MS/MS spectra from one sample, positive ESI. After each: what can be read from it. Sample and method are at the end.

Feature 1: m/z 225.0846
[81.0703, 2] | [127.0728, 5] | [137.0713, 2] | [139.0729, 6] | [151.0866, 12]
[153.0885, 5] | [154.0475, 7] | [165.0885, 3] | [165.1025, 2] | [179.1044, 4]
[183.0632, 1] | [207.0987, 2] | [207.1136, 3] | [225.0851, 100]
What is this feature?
C8H14N2NaO4+; most likely C8H14N2O4 as [M+Na]+. No structure assigned. Class: Carboxylic acids and derivatives. This ion alone may not settle the call. Observed at 2.5 min.
Annotated peaks: 225.0851 precursor | 183.0632 C7H12NaO4+ loss of CH2N2 | 154.0475 C5H9NNaO3+ loss of C3H5NO | 153.0885 C7H14NaO2+ loss of CN2O2 | 151.0866 C8H11N2O+ loss of H3NaO3 | 139.0729 C6H12NaO2+ loss of C2H2N2O2 | 137.0713 C7H9N2O+ loss of CH5NaO3 | 127.0728 C5H12NaO2+ loss of C3H2N2O2 | 81.0703 C6H9+

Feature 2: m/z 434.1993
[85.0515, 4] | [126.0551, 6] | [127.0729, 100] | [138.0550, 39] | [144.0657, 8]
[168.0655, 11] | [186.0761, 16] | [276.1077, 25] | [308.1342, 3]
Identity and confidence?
Tentative formulas, best first: C17H33NNaO10+ 0.51. If right, neutral C17H33NO10, [M+Na]+. If C17H33NNaO10+: fragments: 276.1077 C11H18NO7+, 186.0761 C8H12NO4+, 168.0655 C8H10NO3+, 144.0657 C6H10NO3+, 138.0550 C7H8NO2+, 127.0729 C5H12NaO2+, 126.0551 C6H8NO2+. Observed at 2.6 min.

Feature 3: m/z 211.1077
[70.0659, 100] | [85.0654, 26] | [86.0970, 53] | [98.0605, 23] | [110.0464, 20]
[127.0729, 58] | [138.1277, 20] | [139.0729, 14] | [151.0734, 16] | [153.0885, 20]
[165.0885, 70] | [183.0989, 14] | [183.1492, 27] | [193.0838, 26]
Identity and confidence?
C10H15N2O3+; most likely C10H14N2O3 as [M+H]+. No structure assigned. Observed at 1.8 min.

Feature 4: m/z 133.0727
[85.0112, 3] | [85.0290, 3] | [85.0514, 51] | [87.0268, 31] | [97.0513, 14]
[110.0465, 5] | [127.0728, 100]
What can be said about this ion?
Neutral losses: 2 H2O to 97.0513. Observed at 1.2 min.

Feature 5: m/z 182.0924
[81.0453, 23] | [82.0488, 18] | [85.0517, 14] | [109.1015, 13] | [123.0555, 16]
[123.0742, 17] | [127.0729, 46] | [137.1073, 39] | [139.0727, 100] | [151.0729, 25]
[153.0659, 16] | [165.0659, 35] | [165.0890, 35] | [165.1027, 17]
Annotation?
Ion formula probably C8H12N3O2+. Observed at 1.8 min.

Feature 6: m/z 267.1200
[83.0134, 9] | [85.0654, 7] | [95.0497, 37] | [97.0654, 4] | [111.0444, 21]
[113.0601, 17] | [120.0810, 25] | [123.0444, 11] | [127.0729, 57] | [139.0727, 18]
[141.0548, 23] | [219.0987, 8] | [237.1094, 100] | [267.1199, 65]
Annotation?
Neutral losses: CH2O to 237.1094. Small ions: 141.0548 C7H9O3+, 120.0810 C8H10N+, 113.0601 C6H9O2+, 111.0444 C6H7O2+, 95.0497 C6H7O+, 85.0654 C5H9O+, 83.0134 C4H3O2+. Possible markers: 120.0810 (phenylalanine immonium). Tentative formulas, best first: C12H20NaO5+ 0.10. Observed at 2.9 min.

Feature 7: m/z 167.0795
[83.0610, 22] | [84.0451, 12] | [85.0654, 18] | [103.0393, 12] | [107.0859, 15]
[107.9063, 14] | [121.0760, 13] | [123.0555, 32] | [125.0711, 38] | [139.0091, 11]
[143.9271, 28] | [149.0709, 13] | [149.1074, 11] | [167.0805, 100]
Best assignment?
Small ions: 125.0711 C6H9N2O+, 123.0555 C6H7N2O+, 85.0654 C5H9O+, 84.0451 C4H6NO+, 83.0610 C4H7N2+. Possible markers: 84.0451 (glutamate or glutamine fragment). Observed at 1.9 min.

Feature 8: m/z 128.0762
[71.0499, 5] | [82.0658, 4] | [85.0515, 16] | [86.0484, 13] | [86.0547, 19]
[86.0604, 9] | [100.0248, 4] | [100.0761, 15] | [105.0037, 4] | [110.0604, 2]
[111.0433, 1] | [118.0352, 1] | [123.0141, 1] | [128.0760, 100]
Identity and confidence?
No annotation. Observed at 2.0 min.

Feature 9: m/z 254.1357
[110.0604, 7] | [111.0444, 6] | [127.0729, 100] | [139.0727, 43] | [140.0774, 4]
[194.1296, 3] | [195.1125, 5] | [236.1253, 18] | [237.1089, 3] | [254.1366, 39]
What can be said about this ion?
Neutral losses: H2O to 236.1253. Tentative formulas, best first: C11H21NNaO4+ 0.17. Observed at 2.0 min.

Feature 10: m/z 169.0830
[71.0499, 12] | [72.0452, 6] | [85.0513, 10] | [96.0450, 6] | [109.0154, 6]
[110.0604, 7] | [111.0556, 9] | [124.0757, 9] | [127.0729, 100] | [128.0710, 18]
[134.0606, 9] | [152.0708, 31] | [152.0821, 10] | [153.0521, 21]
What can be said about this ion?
C5H9N6O+; most likely C5H8N6O as [M+H]+. No structure assigned. Observed at 1.5 min.
Structure candidates for C5H8N6O [M+H]+, most likely first: N-(4,6-diamino-1,3,5-triazin-2-yl)acetamide, CC(=O)Nc1nc(N)nc(N)n1, p=32% | other, p=68%

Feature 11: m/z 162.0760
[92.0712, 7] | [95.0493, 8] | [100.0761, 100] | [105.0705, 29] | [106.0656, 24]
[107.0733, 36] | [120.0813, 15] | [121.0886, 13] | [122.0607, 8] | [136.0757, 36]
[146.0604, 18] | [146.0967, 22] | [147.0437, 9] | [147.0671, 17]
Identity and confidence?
C6H12NO4+; most likely C6H11NO4 as [M+H]+. No structure assigned. Much of the strong signal is not assigned to this ion. Observed at 2.1 min.

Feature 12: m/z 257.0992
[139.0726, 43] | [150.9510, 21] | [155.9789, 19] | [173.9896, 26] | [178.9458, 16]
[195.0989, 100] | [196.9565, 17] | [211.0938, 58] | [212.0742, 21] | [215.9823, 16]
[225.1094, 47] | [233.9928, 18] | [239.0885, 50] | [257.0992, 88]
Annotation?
Neutral losses: H2O to 239.0885, CH2O2 to 211.0938. Observed at 1.4 min.

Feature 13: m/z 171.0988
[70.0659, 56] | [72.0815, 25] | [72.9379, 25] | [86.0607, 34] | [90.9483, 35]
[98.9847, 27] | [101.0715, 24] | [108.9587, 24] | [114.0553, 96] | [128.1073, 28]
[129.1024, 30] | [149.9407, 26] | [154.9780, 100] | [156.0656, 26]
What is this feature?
Ion formula C5H11N6O+; adduct and structure open. A better scan would help confirm this. Much of the strong signal is not assigned to this ion. Observed at 1.8 min.

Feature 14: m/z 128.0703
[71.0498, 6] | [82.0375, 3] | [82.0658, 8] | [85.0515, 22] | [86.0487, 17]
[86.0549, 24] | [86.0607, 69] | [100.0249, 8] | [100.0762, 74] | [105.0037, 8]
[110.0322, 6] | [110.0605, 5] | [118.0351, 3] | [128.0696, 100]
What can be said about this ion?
Neutral losses: CO to 100.0762, C2H2O to 86.0607, CH2O2 to 82.0658. Small ions: 110.0605 C6H8NO+, 100.0762 C5H10NO+, 86.0607 C4H8NO+, 82.0658 C5H8N+, 71.0498 C4H7O+. Observed at 2.8 min.

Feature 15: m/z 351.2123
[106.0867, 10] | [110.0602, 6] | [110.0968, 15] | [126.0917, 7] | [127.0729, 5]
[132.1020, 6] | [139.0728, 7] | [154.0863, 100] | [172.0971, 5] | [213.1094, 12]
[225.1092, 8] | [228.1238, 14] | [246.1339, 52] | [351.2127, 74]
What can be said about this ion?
Small ions: 172.0971 C8H14NO3+, 132.1020 C6H14NO2+, 126.0917 C7H12NO+, 110.0968 C7H12N+, 110.0602 C6H8NO+, 106.0867 C4H12NO2+. Tentative formulas, best first: C15H31N2O7+ 0.45. Observed at 2.1 min.

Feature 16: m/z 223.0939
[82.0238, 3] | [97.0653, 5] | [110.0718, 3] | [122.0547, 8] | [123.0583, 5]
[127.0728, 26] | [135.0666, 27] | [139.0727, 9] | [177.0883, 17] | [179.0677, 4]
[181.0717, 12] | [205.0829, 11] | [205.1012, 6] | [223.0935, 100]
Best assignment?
C8H11N6O2+; most likely C8H10N6O2 as [M+H]+. No structure assigned. Observed at 2.7 min.
Annotated peaks: 223.0935 precursor | 205.0829 C8H9N6O+ loss of H2O | 181.0717 C7H9N4O2+ loss of CH2N2 | 179.0677 C6H7N6O+ loss of C2H4O | 177.0883 C7H9N6+ loss of CH2O2 | 135.0666 C6H7N4+ loss of C2H4N2O2 | 110.0718 C5H8N3+

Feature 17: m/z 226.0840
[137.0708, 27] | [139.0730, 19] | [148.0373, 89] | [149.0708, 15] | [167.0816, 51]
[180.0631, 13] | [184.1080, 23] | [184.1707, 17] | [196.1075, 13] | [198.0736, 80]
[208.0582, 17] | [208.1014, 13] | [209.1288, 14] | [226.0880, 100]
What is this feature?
Neutral losses: C6H6 to 148.0373. Small ions: 167.0816 C8H11N2O2+, 149.0708 C8H9N2O+, 137.0708 C7H9N2O+. Observed at 2.4 min.

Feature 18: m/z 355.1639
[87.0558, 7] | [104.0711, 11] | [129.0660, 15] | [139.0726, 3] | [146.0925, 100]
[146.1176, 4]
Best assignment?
Small ions: 146.0925 C5H12N3O2+, 129.0660 C5H9N2O2+, 104.0711 C4H10NO2+, 87.0558 C3H7N2O+. Observed at 1.5 min.

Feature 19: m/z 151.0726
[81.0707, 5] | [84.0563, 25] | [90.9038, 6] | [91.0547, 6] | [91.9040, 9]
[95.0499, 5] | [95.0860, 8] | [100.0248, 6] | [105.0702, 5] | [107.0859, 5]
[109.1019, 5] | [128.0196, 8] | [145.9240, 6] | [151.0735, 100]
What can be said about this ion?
Small ions: 95.0860 C7H11+, 84.0563 C3H6N3+. Observed at 2.7 min.

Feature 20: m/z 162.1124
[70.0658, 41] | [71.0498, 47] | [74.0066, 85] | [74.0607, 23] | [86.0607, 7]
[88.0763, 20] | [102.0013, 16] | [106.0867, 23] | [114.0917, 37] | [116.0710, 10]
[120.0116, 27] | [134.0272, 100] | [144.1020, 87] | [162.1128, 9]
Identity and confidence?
Ion formula C7H16NO3+; adduct and structure open. Observed at 2.4 min.
Annotated peaks: 162.1128 precursor | 144.1020 C7H14NO2+ loss of H2O | 116.0710 C5H10NO2+ loss of C2H6O | 114.0917 C6H12NO+ loss of CH4O2 | 106.0867 C4H12NO2+ loss of C3H4O | 88.0763 C4H10NO+ loss of C3H6O2 | 86.0607 C4H8NO+ loss of C3H8O2 | 74.0607 C3H8NO+ loss of C4H8O2 | 71.0498 C4H7O+ loss of C3H9NO2 | 70.0658 C4H8N+ loss of C3H8O3

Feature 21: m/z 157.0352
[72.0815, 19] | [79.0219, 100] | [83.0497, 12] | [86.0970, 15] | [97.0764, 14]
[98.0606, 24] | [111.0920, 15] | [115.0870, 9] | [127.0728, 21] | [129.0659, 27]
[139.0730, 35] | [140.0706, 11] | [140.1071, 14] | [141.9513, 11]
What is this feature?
Possibly a dimer of the ion at 79.0219. Observed at 1.8 min.

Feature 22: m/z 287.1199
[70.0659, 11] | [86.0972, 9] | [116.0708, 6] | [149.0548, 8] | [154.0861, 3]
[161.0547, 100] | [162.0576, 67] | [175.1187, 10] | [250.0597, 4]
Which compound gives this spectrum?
Tentatively Nc1nc(N)nc(NCNc2nc(N)nc(N)n2)n1 (C7H12N12, [M+Na]+). This ion alone may not settle the call. Observed at 1.6 min.

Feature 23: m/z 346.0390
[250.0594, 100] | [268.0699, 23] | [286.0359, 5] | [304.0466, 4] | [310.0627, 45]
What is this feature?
Neutral losses: HCl to 310.0627. Tentative formulas, best first: C14H14ClN3NaO2S+ 0.10. Observed at 1.4 min.

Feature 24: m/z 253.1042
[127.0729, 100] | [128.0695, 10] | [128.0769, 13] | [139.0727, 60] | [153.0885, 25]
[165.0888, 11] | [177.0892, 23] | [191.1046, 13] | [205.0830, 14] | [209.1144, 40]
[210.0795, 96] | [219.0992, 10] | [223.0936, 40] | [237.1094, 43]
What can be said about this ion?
Ion formula probably C9H13N6O3+. Observed at 1.9 min.
Annotated peaks: 223.0936 C8H11N6O2+ loss of CH2O | 209.1144 C8H13N6O+ loss of CO2 | 205.0830 C8H9N6O+ loss of CH4O2 | 191.1046 C8H11N6+ loss of CH2O3 | 177.0892 C7H9N6+ loss of C2H4O3 | 165.0888 C6H9N6+ loss of C3H4O3
Structure candidates for C9H12N6O3 [M+H]+, most likely first: N-(4,6-diacetamido-1,3,5-triazin-2-yl)acetamide, CC(=O)Nc1nc(NC(C)=O)nc(NC(C)=O)n1, p=38% | other, p=62%

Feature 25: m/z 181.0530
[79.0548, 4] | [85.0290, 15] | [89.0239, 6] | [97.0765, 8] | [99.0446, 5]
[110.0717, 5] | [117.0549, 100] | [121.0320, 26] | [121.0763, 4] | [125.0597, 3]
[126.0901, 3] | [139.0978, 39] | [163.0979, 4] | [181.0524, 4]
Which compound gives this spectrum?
Ion formula probably C6H13O4S+. Observed at 2.7 min.
Annotated peaks: 181.0524 precursor | 121.0320 C4H9O2S+ loss of C2H4O2 | 117.0549 C5H9O3+ loss of CH4OS | 99.0446 C5H7O2+ loss of CH6O2S | 89.0239 C3H5O3+ loss of C3H8OS | 85.0290 C4H5O2+ loss of C2H8O2S
Structure candidates for C6H12O4S [M+H]+, most likely first: C[S+]([O-])CCC(O)CC(=O)O (in silico), p=11% | methyl 2-hydroxy-4-methylsulfinylbutanoate, COC(=O)C(O)CCS(C)=O, p=6% | other, p=83%

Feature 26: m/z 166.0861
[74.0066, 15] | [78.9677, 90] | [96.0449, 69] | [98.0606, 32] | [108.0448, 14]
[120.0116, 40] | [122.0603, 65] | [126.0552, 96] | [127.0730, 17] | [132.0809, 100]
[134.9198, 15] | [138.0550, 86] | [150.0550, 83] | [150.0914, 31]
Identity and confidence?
C9H12NO2+; most likely C9H11NO2 as [M+H]+. No structure assigned. Observed at 1.8 min.
Annotated peaks: 150.0550 C8H8NO2+ loss of CH4 | 138.0550 C7H8NO2+ loss of C2H4 | 126.0552 C6H8NO2+ loss of C3H4 | 122.0603 C7H8NO+ loss of C2H4O | 108.0448 C6H6NO+ loss of C3H6O | 98.0606 C5H8NO+ loss of C4H4O | 96.0449 C5H6NO+ loss of C4H6O
Structure candidates for C9H11NO2 [M+H]+, most likely first: Ethyl 3-aminobenzoate, CCOC(=O)c1cccc(N)c1, p=7% | benzocaine, CCOC(=O)c1ccc(N)cc1, p=4% | 7-amino-3-methyl-2,3-dihydro-1-benzofuran-4-ol, CC1COc2c(N)ccc(O)c21, p=3% | other, p=86%

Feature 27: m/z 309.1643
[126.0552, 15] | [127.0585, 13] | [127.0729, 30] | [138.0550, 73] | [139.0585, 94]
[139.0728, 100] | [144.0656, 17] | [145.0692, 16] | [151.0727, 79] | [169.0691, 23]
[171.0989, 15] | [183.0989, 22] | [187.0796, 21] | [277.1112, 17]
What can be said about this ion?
Small ions: 144.0656 C6H10NO3+, 138.0550 C7H8NO2+, 126.0552 C6H8NO2+. Observed at 2.7 min.

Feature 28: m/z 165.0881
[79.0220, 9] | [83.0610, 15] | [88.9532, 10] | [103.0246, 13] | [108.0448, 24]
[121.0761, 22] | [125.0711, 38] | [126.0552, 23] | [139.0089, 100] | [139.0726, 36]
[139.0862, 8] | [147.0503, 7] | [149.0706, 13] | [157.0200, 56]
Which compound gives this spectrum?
Ion formula probably C6H9N6+. This ion alone may not settle the call. Much of the strong signal is not assigned to this ion. Observed at 1.5 min.

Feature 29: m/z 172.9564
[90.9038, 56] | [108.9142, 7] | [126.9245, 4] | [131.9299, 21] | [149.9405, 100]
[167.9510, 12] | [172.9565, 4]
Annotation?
Likely inorganic or metal-containing ion. Observed at 2.8 min.

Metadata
Species named by the depositors: Streptomyces
Instrument: Q Exactive
Sample: extract: methanol
Data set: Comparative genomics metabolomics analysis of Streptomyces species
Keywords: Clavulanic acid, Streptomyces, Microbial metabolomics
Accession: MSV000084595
